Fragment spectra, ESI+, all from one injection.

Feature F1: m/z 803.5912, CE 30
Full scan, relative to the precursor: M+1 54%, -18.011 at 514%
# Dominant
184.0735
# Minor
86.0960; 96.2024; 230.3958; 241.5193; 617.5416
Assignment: Tentative composition C43H84N2O9P+. tR 12.4 min.
Annotated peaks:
- 86.0960 C5H12N+
- 184.0735 C5H15NO4P+

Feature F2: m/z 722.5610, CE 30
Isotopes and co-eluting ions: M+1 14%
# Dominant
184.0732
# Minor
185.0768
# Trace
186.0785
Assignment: Lipid PC 31:0 (C39H78NO8P, [M+H]+); chains and positions are not fixed. What was isolated is the M+2 isotope of that ion. tR 11.2 min.

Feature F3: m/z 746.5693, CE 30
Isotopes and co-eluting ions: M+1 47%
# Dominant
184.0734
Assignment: Ion C41H81NO8P+, likely [M+H]+ of C41H80NO8P; structure open. Likely class: Glycerophospholipids. tR 11.4 min.
Annotated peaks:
- 184.0734 C5H15NO4P+

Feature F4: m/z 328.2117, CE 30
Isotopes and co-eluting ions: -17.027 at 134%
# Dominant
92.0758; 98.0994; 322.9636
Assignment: Tentative composition C17H30NO5+. Another ion of the same compound would help confirm this. Much of the strong signal is not assigned to this ion. tR 12.3 min.

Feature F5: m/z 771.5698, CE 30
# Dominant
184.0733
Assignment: Tentatively PE-NMe2(18:2(9Z,12Z)/18:1(9Z)), CCCCCC=CCC=CCCCCCCCC(=O)OCC(COP(=O)(O)OCCN(C)C)OC(=O)CCCCCCCC=CCCCCCCCC or a related isomer (C43H80NO8P, [M+H]+). What was isolated is the M+1 isotope of that ion. The spectrum may be mixed. tR 12.3 min.

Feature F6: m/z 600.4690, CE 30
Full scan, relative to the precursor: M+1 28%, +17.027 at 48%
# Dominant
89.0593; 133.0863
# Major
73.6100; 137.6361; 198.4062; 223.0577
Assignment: Ion formula C30H66NO10+; adduct and structure open. This scan alone may not settle the call. Much of the strong signal is not assigned to this ion. tR 11.2 min.

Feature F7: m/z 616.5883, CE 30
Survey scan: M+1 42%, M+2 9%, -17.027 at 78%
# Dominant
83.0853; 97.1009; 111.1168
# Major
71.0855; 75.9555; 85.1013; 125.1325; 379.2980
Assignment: Tentative composition C37H78NO5+. Another ion of the same compound would help confirm this. tR 11.7 min.
Annotated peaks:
- 71.0855 C5H11+
- 83.0853 C6H11+
- 85.1013 C6H13+
- 97.1009 C7H13+
- 111.1168 C8H15+
- 125.1325 C9H17+

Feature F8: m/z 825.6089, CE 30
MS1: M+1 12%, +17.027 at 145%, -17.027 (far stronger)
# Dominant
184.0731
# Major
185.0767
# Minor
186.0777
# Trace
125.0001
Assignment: Tentative composition C44H87N2NaO8P+. Another ion of the same compound would help confirm this. tR 12.0 min.

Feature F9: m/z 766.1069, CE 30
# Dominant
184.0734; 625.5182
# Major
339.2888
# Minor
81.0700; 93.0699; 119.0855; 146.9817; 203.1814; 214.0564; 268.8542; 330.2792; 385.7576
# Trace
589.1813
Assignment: Fragments with one fitting formula: 119.0855 C9H11+, 93.0699 C7H9+, 81.0700 C6H9+. tR 11.8 min.

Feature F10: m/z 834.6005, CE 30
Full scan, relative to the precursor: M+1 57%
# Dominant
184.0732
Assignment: Ion C48H85NO8P+, likely [M+H]+ of C48H84NO8P; structure open. Likely class: Glycerophospholipids. tR 11.6 min.
Annotated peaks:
- 184.0732 C5H15NO4P+

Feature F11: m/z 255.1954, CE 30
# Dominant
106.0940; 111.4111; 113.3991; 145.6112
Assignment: Tentative composition C15H27O3+. This scan alone may not settle the call. Much of the strong signal is not assigned to this ion. The spectrum may be mixed. tR 11.1 min.

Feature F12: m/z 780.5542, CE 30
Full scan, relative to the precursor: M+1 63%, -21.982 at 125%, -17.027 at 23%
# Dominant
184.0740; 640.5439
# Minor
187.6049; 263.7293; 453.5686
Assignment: Tentative composition C44H79NO8P+. tR 12.3 min.

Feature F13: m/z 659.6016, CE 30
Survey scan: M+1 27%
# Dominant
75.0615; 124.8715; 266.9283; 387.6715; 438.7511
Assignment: Reads as inorganic or metal-containing ion. tR 12.4 min.

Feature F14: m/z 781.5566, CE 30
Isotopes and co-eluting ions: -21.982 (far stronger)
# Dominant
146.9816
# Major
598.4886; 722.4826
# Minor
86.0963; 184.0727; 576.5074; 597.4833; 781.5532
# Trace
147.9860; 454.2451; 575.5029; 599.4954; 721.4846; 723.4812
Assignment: Probably PC 34:2, C42H80NO8P, as [M+Na]+. What was isolated is the M+1 isotope of that ion. tR 11.5 min.

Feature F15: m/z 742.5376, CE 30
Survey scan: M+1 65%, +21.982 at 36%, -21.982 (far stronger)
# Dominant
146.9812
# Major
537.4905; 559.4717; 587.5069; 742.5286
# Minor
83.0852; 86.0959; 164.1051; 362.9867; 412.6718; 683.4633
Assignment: Tentative composition C39H78NNaO8P+. tR 11.2 min.
Annotated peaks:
- 83.0852 C6H11+
- 86.0959 C5H12N+
- 146.9812 C2H5NaO4P+
- 164.1051 C8H15NNaO+
- 537.4905 C37H63NO+•
- 559.4717 C36H63O4+ loss of C3H15NNaO4P
- 742.5286 C39H78NNaO8P+ precursor

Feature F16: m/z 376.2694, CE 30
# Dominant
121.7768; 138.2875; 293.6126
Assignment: Tentative composition C19H38NO6+. This scan alone may not settle the call. Much of the strong signal is not assigned to this ion. The spectrum may be mixed. tR 12.3 min.

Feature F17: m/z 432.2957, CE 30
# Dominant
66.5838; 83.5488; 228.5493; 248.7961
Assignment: Tentative composition C22H42NO7+. This scan alone may not settle the call. Much of the strong signal is not assigned to this ion. The spectrum may be mixed. tR 11.8 min.

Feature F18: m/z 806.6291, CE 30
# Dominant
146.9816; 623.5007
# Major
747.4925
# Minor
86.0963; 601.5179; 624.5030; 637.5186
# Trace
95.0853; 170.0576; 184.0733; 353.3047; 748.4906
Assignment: Fragments with one fitting formula: 95.0853 C7H11+, 86.0963 C5H12N+. The spectrum may be mixed. tR 11.4 min.

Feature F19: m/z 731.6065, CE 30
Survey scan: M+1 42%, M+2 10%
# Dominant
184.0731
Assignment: Ion formula C41H84N2O6P+; adduct and structure open. Likely class: Sphingolipids. tR 12.1 min.
Annotated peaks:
- 184.0731 C5H15NO4P+

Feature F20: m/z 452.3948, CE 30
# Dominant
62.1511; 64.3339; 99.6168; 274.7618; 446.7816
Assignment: Tentative composition C24H54NO6+. This scan alone may not settle the call. Much of the strong signal is not assigned to this ion. The spectrum may be mixed. tR 11.3 min.

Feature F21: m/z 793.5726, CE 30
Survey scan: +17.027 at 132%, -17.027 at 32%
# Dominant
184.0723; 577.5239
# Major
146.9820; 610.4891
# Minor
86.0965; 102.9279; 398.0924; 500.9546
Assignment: Tentative composition C41H82N2O10P+. This scan alone may not settle the call. tR 11.2 min.

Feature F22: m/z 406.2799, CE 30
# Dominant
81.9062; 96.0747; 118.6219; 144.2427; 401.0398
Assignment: Ion formula C20H40NO7+; adduct and structure open. This scan alone may not settle the call. Much of the strong signal is not assigned to this ion. The spectrum may be mixed. tR 11.7 min.

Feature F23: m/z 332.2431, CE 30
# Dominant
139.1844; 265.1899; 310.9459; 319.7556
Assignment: Tentative composition C17H34NO5+. This scan alone may not settle the call. Much of the strong signal is not assigned to this ion. The spectrum may be mixed. tR 12.3 min.

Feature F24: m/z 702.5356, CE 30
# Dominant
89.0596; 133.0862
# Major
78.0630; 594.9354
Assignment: Ion C35H76NO12+, likely [M+NH4]+ of C35H72O12; structure open. tR 12.4 min.
Annotated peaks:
- 89.0596 C4H9O2+
- 133.0862 C6H13O3+

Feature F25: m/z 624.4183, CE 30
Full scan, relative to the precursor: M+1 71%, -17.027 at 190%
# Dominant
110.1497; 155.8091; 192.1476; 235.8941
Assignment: Tentative composition C38H59NO4P+. Another ion of the same compound would help confirm this. Much of the strong signal is not assigned to this ion. tR 11.2 min.

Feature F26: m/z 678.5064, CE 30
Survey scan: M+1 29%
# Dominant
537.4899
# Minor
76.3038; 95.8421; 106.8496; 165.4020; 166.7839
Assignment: Tentative composition C36H73NO8P+. This scan alone may not settle the call. tR 11.6 min.

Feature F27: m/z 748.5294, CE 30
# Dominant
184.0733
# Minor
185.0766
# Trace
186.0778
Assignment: Tentative composition C43H75NO7P+. The spectrum may be mixed. tR 11.3 min.
Annotated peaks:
- 184.0733 C5H15NO4P+

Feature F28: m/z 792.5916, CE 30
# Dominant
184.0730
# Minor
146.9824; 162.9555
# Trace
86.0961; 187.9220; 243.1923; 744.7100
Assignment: Ion C46H83NO7P+, likely [M+H]+ of C46H82NO7P; structure open. This scan alone may not settle the call. The spectrum may be mixed. tR 11.9 min.
Annotated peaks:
- 86.0961 C5H12N+
- 184.0730 C5H15NO4P+

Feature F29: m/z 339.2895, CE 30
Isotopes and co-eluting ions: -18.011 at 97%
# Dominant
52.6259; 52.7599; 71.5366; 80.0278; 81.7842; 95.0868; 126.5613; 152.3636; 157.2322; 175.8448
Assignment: Tentative composition C21H39O3+. Possibly formed in the source. Much of the strong signal is not assigned to this ion. tR 11.1 min.

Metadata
Instrument: Thermo Orbitrap ID-X Tribrid
Method: positive mode lipidomics, C18
Run type: pooled QC
This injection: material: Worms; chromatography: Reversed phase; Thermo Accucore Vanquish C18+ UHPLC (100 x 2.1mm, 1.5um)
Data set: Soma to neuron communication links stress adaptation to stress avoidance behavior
